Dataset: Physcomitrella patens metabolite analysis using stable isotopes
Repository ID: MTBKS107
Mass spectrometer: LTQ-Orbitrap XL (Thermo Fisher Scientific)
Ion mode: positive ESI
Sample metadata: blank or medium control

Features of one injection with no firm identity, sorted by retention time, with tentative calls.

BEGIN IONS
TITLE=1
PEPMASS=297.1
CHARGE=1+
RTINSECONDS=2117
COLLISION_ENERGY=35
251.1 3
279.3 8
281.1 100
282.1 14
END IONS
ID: Reads as siloxane background ion. This scan alone may not settle the call. Estimated probability 0.93.

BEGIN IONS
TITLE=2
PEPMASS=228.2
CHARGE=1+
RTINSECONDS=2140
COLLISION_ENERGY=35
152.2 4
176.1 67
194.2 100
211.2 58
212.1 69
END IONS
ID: Ion formula probably C13H26NO2+.

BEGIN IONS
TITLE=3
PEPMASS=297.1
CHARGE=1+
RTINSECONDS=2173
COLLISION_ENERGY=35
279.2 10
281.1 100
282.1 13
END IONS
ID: Reads as siloxane background ion. Estimated probability 0.95.

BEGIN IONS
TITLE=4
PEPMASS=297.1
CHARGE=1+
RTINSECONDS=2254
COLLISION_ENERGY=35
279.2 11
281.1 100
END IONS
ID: Reads as siloxane background ion. This scan alone may not settle the call. Estimated probability 0.93.

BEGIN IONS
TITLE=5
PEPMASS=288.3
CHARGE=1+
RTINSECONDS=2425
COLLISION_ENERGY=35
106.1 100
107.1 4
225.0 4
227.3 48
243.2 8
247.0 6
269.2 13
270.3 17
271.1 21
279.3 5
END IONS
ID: Ion formula probably C16H34NO3+.

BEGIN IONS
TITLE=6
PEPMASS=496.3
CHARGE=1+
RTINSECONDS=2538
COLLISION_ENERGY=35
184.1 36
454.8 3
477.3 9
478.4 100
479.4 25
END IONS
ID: Ion formula probably C24H51NO7P+. This scan alone may not settle the call.

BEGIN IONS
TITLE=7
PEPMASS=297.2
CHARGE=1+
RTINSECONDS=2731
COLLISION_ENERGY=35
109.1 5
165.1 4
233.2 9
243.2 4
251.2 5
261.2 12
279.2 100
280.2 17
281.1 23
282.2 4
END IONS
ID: Ion formula probably C18H33O3+. This scan alone may not settle the call.

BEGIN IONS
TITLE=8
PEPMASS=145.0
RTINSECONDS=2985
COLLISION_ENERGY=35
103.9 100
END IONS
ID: Reads as inorganic or metal-containing ion. Estimated probability 0.65.

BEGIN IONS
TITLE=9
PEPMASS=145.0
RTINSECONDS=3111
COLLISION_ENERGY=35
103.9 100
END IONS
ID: Reads as inorganic or metal-containing ion. This scan alone may not settle the call. Estimated probability 0.77.

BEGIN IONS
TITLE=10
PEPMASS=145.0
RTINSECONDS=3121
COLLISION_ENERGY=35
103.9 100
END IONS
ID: Reads as inorganic or metal-containing ion. This scan alone may not settle the call. Estimated probability 0.78.

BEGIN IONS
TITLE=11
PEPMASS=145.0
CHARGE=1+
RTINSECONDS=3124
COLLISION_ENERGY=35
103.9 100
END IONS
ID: Reads as inorganic or metal-containing ion. This scan alone may not settle the call. Estimated probability 0.78.

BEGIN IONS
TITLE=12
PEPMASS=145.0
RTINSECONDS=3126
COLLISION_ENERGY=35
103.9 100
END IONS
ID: Reads as inorganic or metal-containing ion. This scan alone may not settle the call. Estimated probability 0.78.

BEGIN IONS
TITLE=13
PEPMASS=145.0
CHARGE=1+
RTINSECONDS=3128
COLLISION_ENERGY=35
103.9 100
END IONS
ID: Reads as inorganic or metal-containing ion. This scan alone may not settle the call. Estimated probability 0.78.

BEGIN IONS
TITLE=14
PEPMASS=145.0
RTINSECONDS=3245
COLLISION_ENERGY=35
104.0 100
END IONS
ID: Reads as inorganic or metal-containing ion. This scan alone may not settle the call. Estimated probability 0.78.

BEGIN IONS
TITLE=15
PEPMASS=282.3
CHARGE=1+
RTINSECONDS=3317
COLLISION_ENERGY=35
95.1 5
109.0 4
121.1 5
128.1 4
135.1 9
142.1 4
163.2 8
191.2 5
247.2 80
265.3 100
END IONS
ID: Ion formula probably C18H36NO+. This scan alone may not settle the call.

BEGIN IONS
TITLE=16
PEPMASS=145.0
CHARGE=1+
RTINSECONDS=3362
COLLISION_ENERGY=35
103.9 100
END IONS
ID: Reads as inorganic or metal-containing ion. This scan alone may not settle the call. Estimated probability 0.78.

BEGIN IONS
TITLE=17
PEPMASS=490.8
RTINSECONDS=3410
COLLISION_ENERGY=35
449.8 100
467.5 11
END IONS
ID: Reads as inorganic or metal-containing ion. Estimated probability 0.65.

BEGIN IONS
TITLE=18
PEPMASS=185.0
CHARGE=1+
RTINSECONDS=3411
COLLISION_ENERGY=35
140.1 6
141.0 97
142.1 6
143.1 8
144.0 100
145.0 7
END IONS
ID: Reads as inorganic or metal-containing ion. This scan alone may not settle the call. Estimated probability 0.78.

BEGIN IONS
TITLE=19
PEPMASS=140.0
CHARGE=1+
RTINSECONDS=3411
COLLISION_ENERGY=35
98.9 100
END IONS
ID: Reads as inorganic or metal-containing ion. Estimated probability 0.65.

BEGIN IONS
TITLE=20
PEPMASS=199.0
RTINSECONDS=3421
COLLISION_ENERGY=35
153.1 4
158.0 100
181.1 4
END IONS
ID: Reads as inorganic or metal-containing ion. Estimated probability 0.65.
